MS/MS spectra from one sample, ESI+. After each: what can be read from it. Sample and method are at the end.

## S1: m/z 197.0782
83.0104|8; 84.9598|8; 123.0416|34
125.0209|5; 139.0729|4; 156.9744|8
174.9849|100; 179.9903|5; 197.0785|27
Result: Best ion formula, uncertain: C8H14NaO4+. The call may need more than this one scan. Some main peaks are unassigned, so the spectrum may be mixed. tR 88 s.

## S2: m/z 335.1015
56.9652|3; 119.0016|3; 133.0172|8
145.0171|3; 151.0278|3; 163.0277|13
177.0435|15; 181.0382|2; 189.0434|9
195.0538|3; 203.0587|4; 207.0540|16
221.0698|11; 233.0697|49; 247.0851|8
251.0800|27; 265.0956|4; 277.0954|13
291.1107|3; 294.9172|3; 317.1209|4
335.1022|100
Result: Likely metal adduct ion. Confidence 0.61. tR 92 s.

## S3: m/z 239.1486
84.9598|14; 89.0598|100 (C4H9O2+ from *CCOCCO); 133.0860|39
216.9506|7; 234.9616|10; 239.1493|6 (C10H23O6+ precursor)
Result: Likely pentaethylene glycol, OCCOCCOCCOCCOCCO (C10H22O6, [M+H]+). Confidence 0.87. tR 96 s.
Structure candidates for C10H22O6 [M+H]+, most likely first: 0.87 pentaethylene glycol, OCCOCCOCCOCCOCCO | 0.13 something else

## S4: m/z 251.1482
56.9653|4; 59.0496|25 (C3H7O+ loss of C8H16O5); 84.9598|37
87.0441|100 (C4H7O2+ loss of C7H16O4); 89.0597|68 (C4H9O2+ loss of C7H14O4); 102.9700|7
103.0753|22 (C5H11O2+ loss of C6H12O4); 131.0702|36 (C6H11O3+ loss of C5H12O3); 133.0861|18
158.9276|11; 175.0965|8 (C8H15O4+ loss of C3H8O2); 176.9381|18
182.9963|7; 191.9410|9; 194.9488|7
200.9468|4; 201.0067|22; 204.9330|25
214.9175|12; 222.9443|8; 223.0190|18
232.9283|82; 242.9227|7
Result: Likely formula C11H22O6 ([M+H]+, ion C11H23O6+). Confidence 0.79. tR 97 s.

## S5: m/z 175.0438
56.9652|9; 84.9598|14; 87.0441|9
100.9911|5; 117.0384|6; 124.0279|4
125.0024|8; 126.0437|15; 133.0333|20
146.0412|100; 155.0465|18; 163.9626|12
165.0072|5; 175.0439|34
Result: Neutral losses: C2H2O to 133.0333. Small ions: 87.0441 C4H7O2+. tR 98 s.

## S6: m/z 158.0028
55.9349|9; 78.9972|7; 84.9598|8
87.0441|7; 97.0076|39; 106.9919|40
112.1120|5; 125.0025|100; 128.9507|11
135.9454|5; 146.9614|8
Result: Unknown. tR 99 s.

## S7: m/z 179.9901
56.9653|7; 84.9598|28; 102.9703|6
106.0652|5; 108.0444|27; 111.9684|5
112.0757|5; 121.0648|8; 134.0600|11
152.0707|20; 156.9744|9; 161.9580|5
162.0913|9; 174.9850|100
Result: Unassigned. tR 100 s.

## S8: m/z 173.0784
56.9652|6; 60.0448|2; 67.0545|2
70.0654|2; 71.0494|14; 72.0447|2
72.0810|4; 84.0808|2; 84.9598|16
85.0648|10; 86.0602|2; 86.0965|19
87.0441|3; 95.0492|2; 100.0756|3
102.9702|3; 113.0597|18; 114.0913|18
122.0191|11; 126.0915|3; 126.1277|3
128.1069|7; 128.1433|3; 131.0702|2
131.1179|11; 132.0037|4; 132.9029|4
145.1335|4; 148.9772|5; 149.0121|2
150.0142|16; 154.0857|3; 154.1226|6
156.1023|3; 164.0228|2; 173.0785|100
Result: Small ions: 131.0702 C6H11O3+, 100.0756 C5H10NO+, 70.0654 C4H8N+. tR 101 s.

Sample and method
Organism or sample type: Homo sapiens
Instrument: Q Exactive
Study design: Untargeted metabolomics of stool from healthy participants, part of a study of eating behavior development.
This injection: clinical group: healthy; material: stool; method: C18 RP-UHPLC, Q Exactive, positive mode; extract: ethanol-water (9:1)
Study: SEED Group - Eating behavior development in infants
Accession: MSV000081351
